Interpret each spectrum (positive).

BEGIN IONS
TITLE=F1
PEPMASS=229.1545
58.0653 10 C3H8N+
59.0729 3
60.0809 11 C3H10N+ protonated trimethylamine
70.0651 63 C4H8N+ pyrrolinium (proline/pyrrolidine immonium)
96.0804 3 C6H10N+
114.0547 7 C5H8NO2+
114.0912 4 C6H12NO+
124.0755 5 C7H10NO+
142.0861 55 C7H12NO2+
170.0808 2
229.1543 100 C11H21N2O3+ precursor
END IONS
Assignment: Likely Tmap, CC(C(=O)N1CCCC1C(=O)[O-])[N+](C)(C)C (C11H21N2O3, [M]+). Likely class: Carboxylic acids and derivatives. (p = 0.70). Energy setting: 27.5.
Candidates for C11H20N2O3 [M]+, with the chance of each: Tmap, CC(C(=O)N1CCCC1C(=O)[O-])[N+](C)(C)C 70%; not listed 30%

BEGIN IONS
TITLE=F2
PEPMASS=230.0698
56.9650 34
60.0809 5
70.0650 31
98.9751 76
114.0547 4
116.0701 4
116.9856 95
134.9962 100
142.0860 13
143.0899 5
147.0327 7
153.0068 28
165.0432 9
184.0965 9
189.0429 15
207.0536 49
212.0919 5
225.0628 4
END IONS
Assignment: Reads as calcium adduct ion (CaC8H16NO4+). (p = 0.90). Energy setting: 27.5.

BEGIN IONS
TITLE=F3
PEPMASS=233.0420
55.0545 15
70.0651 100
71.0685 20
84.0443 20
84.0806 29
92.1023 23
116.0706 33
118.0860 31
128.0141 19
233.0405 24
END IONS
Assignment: Small ions: 116.0706 C5H10NO2+, 84.0806 C5H10N+, 84.0443 C4H6NO+, 70.0651 C4H8N+, 55.0545 C4H7+. Energy setting: 27.5.

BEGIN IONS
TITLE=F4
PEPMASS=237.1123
56.9651 24
79.0542 29 C6H7+
81.0697 18 C6H9+
83.0490 26 C5H7O+
91.0540 16 C7H7+
93.0698 15 C7H9+
98.9752 43
105.0698 19 C8H9+
107.0491 17 C7H7O+
116.9858 60
119.0855 15 C9H11+
121.0284 14 C7H5O2+
121.0647 21 C8H9O+
134.9964 58
146.0600 23
153.0068 18
190.9515 17
193.0858 100 C11H13O3+
END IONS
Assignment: Ion C13H17O4+, likely [M+H]+ of C13H16O4; structure open. (p = 0.82). Energy setting: 27.5.
Candidates for C13H16O4 [M+H]+, with the chance of each: CC1(C)CC(=O)C2=C(C1)OC1(C)OC(=O)CC21 21%; CC1(C)CC(=O)C2=C(C1)OC1OC(=O)CC21C 11%; not listed 68%

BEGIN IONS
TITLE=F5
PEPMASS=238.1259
56.9650 2
57.0701 12 C4H9+
72.0443 81 C3H6NO+
72.9980 2
88.0214 100 C3H6NS+
182.0633 13 C9H12NOS+
238.1254 14 C13H20NOS+ precursor
END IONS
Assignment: Tentatively O-(4-tert-butylphenyl) N,N-dimethylcarbamothioate, CN(C)C(=S)Oc1ccc(C(C)(C)C)cc1 (C13H19NOS, [M+H]+). (p = 0.53). Energy setting: 27.5.
Candidates for C13H19NOS [M+H]+, with the chance of each: O-(4-tert-butylphenyl) N,N-dimethylcarbamothioate, CN(C)C(=S)Oc1ccc(C(C)(C)C)cc1 53%; not listed 47%

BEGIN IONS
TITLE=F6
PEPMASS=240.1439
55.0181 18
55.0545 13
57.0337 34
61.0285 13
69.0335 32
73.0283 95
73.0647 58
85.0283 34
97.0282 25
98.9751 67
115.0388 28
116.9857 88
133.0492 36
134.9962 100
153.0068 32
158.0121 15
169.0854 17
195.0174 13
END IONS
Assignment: Small ions: 73.0647 C4H9O+, 61.0285 C2H5O2+, 57.0337 C3H5O+, 55.0545 C4H7+, 55.0181 C3H3O+. Energy setting: 27.5.

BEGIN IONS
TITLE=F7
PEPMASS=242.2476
55.0544 2 C4H7+
56.9650 1
57.0701 13 C4H9+
58.0289 11 C2H4NO+
71.0853 3 C5H11+
88.0756 6 C4H10NO+
98.9749 6
102.0911 16 C5H12NO+
116.1066 6 C6H14NO+
116.9855 9
118.9670 8
134.9961 10
135.9995 3
142.1590 5 C9H20N+
153.0072 3
154.9647 3
177.9801 5
242.2473 100 C15H32NO+ precursor
END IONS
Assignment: [M+H]+ of C15H31NO; a weak lead is N-methyltetradecanamide, CCCCCCCCCCCCCC(=O)NC or something close to it. (p = 0.61). Energy setting: 27.5.
Candidates for C15H31NO [M+H]+, with the chance of each: N-methyltetradecanamide, CCCCCCCCCCCCCC(=O)NC 61%; not listed 39%

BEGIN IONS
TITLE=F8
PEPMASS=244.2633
55.0544 1
56.9648 2
57.0701 21 C4H9+
58.0653 27 C3H8N+
62.0599 3 C2H8NO+
71.0854 9 C5H11+
72.0805 4 C4H10N+
76.0756 13 C3H10NO+
85.1009 3 C6H13+
90.9472 1
102.9681 5
108.9579 1
112.0504 1
120.9789 5
138.9892 8
156.9997 3
226.2516 2 C15H32N+
244.2629 100 C15H34NO+ precursor
END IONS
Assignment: Ion C15H34NO+, likely [M+H]+ of C15H33NO; structure open. (p = 0.83). Energy setting: 27.5.

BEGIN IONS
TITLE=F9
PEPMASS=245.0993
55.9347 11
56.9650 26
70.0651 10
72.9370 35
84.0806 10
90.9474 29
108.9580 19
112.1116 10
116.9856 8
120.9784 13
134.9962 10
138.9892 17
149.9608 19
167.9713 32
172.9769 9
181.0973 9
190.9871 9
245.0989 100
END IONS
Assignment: Small ions: 84.0806 C5H10N+, 70.0651 C4H8N+. Energy setting: 27.5.

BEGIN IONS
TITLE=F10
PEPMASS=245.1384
55.0545 100 C4H7+
57.0337 29 C3H5O+
67.0543 23 C5H7+
72.9370 40
79.0541 28 C6H7+
81.0698 25 C6H9+
83.0854 53 C6H11+
90.9476 50
97.1009 87 C7H13+
102.9683 24
107.0853 25 C8H11+
120.9787 36
125.0957 50 C8H13O+
138.9892 49
167.9714 28
189.1120 30 C9H17O4+
227.1267 23 C12H19O4+
245.1381 45 C12H21O5+ precursor
END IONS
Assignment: Ion formula probably C12H21O5+. The call may need more than this one scan. (p = 0.61). Energy setting: 27.5.

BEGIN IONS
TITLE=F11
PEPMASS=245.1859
56.9650 6
69.0699 22 C5H9+
72.9370 23
85.0282 5 C4H5O2+
86.0963 100 C5H12N+
90.9475 22
108.9581 10
116.9856 7
120.9785 7
138.9893 9
146.9963 6
149.9609 12
162.0547 16
167.9712 20
172.9767 7
190.9874 6
236.0224 6
237.0282 7
END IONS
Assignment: Ion C12H25N2O3+, likely [M+H]+ of C12H24N2O3; structure open. (p = 0.80). Energy setting: 27.5.

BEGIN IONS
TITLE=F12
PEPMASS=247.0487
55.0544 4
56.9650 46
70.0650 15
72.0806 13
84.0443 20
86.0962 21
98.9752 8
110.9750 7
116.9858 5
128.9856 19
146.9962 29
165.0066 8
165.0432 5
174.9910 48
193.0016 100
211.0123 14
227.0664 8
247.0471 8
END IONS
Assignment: Likely metal adduct ion. (p = 0.75). Energy setting: 27.5.

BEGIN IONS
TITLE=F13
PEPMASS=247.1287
55.0545 11 C4H7+
56.0498 8 C3H6N+
56.9649 5
69.0335 4
72.0807 100 C4H10N+
84.0443 99 C4H6NO+
84.0807 3
85.0282 3
86.0961 7 C5H12N+
98.9750 5
102.0547 4
116.9857 3
118.0860 27 C5H12NO2+
130.0496 11 C5H8NO3+
156.1021 5 C8H14NO2+
184.0964 20 C9H14NO3+
230.1014 6 C10H16NO5+
247.1278 12 C10H19N2O5+ precursor
END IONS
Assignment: Tentatively gamma-glutamylvaline, CC(C)C(NC(=O)CCC(N)C(=O)O)C(=O)O (C10H18N2O5, [M+H]+). (p = 0.70). Energy setting: 27.5.
Candidates for C10H18N2O5 [M+H]+, with the chance of each: gamma-glutamylvaline, CC(C)C(NC(=O)CCC(N)C(=O)O)C(=O)O 70%; 2-amino-5-[[(1S)-1-carboxybutyl]amino]-5-oxopentanoic acid, CCCC(NC(=O)CCC(N)C(=O)O)C(=O)O 4%; not listed 26%

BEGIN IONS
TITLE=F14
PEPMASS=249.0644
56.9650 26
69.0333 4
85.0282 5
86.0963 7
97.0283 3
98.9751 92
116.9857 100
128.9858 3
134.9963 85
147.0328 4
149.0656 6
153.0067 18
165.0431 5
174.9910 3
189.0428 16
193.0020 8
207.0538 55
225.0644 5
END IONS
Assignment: Neutral losses: C2H2O to 207.0538, C2H4O2 to 189.0428. Small ions: 86.0963 C5H12N+. Energy setting: 27.5.

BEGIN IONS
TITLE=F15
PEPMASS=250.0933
67.0178 2
136.0616 100 C5H6N5+
250.0925 7 C10H12N5O3+ precursor
END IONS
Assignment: Ion formula probably C10H12N5O3+. (p = 0.90). Energy setting: 27.5.
Candidates for C10H11N5O3 [M+H]+, with the chance of each: Nc1ncnc2c1ncn2C1OC(CO)C2OC21 24%; 2-(6-aminopurin-9-yl)-5-methylideneoxolane-3,4-diol, C=C1OC(n2cnc3c(N)ncnc32)C(O)C1O 7%; Nc1ncnc2c1ncn2C1OC(CO)=CC1O 6%; not listed 63%

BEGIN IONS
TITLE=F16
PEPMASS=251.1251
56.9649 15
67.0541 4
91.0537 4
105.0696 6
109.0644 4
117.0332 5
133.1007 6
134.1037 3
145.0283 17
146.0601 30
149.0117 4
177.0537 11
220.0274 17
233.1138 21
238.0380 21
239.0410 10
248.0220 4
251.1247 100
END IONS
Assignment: Neutral losses: H2O to 233.1138. Small ions: 109.0644 C7H9O+, 67.0541 C5H7+. Energy setting: 27.5.

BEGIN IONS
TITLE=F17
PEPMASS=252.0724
70.0286 2
84.0440 2
99.0073 3
119.0349 4
121.0506 11 C5H5N4+ (*c1ncnc2[nH]cnc12)
135.0664 10 C6H7N4+
136.0615 53 C5H6N5+ protonated adenine
137.0452 3
148.0616 20 C6H6N5+
160.0615 9 C7H6N5+
162.0771 100 C7H8N5+
164.0572 2
188.0564 35 C8H6N5O+
192.0511 37 C7H6N5O2+ (*C(Nc1ncnc2[nH]cnc12)C(=O)O)
206.0666 9 C8H8N5O2+
234.0614 7 C9H8N5O3+
252.0720 46 C9H10N5O4+ precursor
END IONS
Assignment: Likely 2-(9H-purin-6-ylamino)butanedioic acid, O=C(O)CC(Nc1ncnc2[nH]cnc12)C(=O)O (C9H9N5O4, [M+H]+). Likely class: Carboxylic acids and derivatives. (p = 0.71). Energy setting: 27.5.
Candidates for C9H9N5O4 [M+H]+, with the chance of each: 2-(9H-purin-6-ylamino)butanedioic acid, O=C(O)CC(Nc1ncnc2[nH]cnc12)C(=O)O 71%; not listed 29%

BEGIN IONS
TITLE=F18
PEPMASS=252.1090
56.9650 5
98.9751 2
116.9856 2
136.0617 100 C5H6N5+
163.9768 2
252.1089 2 C10H14N5O3+ precursor
END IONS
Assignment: Ion C10H14N5O3+, likely [M+H]+ of C10H13N5O3; structure open. (p = 0.74). Energy setting: 27.5.
Candidates for C10H13N5O3 [M+H]+, with the chance of each: cordycepin, Nc1ncnc2c1ncn2C1OC(CO)CC1O 10%; 5'-deoxyadenosine, CC1OC(n2cnc3c(N)ncnc32)C(O)C1O 7%; Oxetanocin A, Nc1ncnc2c1ncn2C1OC(CO)C1CO 5%; Deoxyadenosine, Nc1ncnc2c1ncn2C1CC(O)C(CO)O1 5%; 2-(6-aminopurin-9-yl)-5-methoxyoxolan-3-ol, COC1CC(O)C(n2cnc3c(N)ncnc32)O1 4%; not listed 69%

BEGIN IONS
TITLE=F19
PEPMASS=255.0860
79.0541 2
89.0384 14 C7H5+
107.0489 4 C7H7O+
117.0333 17 C8H5O+
135.0438 41 C8H7O2+
145.0282 22 C9H5O2+
163.0387 100 C9H7O3+
END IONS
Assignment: Tentatively O=C(C=Cc1ccc(O)c(O)c1)OCC(O)CO (C12H14O6, [M+H]+). (p = 0.60). Energy setting: 27.5.
Candidates for C12H14O6 [M+H]+, with the chance of each: O=C(C=Cc1ccc(O)c(O)c1)OCC(O)CO 60%; O=C(C=Cc1ccc(O)c(O)c1)OC(CO)CO 13%; not listed 27%

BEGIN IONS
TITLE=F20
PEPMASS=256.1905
55.0544 14 C4H7+
62.0602 100 C2H8NO+
67.0542 32 C5H7+
69.0698 14 C5H9+
79.0540 18 C6H7+
81.0697 38 C6H9+
90.9474 11
93.0697 21 C7H9+
95.0854 13 C7H11+
97.0647 13 C6H9O+
107.0851 11 C8H11+
132.9581 16
139.0181 31
150.9685 73
162.0335 14
191.9707 11
193.1589 12 C13H21O+
238.1797 56 C14H24NO2+
END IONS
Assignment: A weak lead: NAE 12:2;O, C14H25NO3, [M+H]+. (p = 0.55). Energy setting: 27.5.

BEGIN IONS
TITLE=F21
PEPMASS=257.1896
69.0699 24 C5H9+
81.0697 34 C6H9+
91.0538 39 C7H7+
95.0854 26 C7H11+
105.0700 38 C8H9+
117.0698 52 C9H9+
121.0077 22
129.0696 33 C10H9+
131.0854 42 C10H11+
134.9961 22
139.0180 100
143.0851 31 C11H11+
144.0230 23
145.1009 67 C11H13+
159.1167 63 C12H15+
162.0337 50
185.1322 57 C14H17+
257.1893 66 C18H25O+ precursor
END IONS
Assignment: The ion is C18H25O+. (p = 0.98). Energy setting: 27.5.
Candidates for C18H26O2 [M+H-H2O]+, with the chance of each: Solwaric acid A, C=CCc1cc(C)ccc1CCCCCCCC(=O)O 5%; CCC(=O)C#CC#CCC=CCCCCCCCCO (in silico) 5%; not listed 90%

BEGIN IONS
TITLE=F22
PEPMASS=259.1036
57.0337 5 C3H5O+
59.0492 3
70.0399 5
71.0239 2
71.0490 4 C4H7O+
84.0444 5 C4H6NO+
84.0807 9 C5H10N+
85.0282 3
98.0346 15 C3H4N3O+
98.9751 6
100.0503 3
104.1069 5
115.0612 100
116.9857 9
129.1019 3
134.9962 11
143.0562 83 C4H7N4O2+
259.1030 4 C9H15N4O5+ precursor
END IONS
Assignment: Ion C9H15N4O5+, likely [M+H]+ of C9H14N4O5; structure open. (p = 0.79). Energy setting: 27.5.

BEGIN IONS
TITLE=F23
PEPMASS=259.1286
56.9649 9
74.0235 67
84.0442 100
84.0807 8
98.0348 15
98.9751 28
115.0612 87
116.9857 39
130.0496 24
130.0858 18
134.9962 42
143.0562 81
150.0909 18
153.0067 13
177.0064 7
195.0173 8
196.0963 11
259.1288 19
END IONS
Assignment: Ion C11H19N2O5+, likely [M+H]+ of C11H18N2O5; structure open. Energy setting: 27.5.

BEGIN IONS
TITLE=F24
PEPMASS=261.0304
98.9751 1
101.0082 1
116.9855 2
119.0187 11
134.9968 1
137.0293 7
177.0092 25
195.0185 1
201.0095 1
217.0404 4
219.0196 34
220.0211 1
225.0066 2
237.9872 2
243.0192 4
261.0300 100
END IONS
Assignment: Neutral losses: H2O to 243.0192, C2H2O to 219.0196, CO2 to 217.0404. Energy setting: 27.5.

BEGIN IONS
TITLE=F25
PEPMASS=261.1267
55.0180 17 C3H3O+
55.0545 34 C4H7+
57.0701 17 C4H9+
58.9952 27 C2H3S+
81.0698 36 C6H9+
83.0853 17 C6H11+
84.0442 20 C4H6NO+
86.9898 19 C3H3OS+
88.0213 16 C3H6NS+
100.1119 49 C6H14N+
112.1119 26 C7H14N+
116.0164 50 C4H6NOS+
116.0528 34 C5H10NS+
141.0727 20 C8H13S+
158.0995 100 C8H16NS+
158.1173 53 C8H16NO2+
244.0995 31 C11H18NO3S+
261.1263 69 C11H21N2O3S+ precursor
END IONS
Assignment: [M+H]+ of C11H20N2O3S; a weak lead is 2-[(2-pentyl-1,3-thiazolidine-4-carbonyl)amino]acetic acid, CCCCCC1NC(C(=O)NCC(=O)O)CS1 or something close to it. (p = 0.63). Energy setting: 27.5.
Candidates for C11H20N2O3S [M+H]+, with the chance of each: 2-[(2-pentyl-1,3-thiazolidine-4-carbonyl)amino]acetic acid, CCCCCC1NC(C(=O)NCC(=O)O)CS1 63%; not listed 37%

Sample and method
Species named by the depositors: Zea mays
Acquired on: Q Exactive
Title: Reference metabolome of Zea mays, several tissues, redundant spectra removed
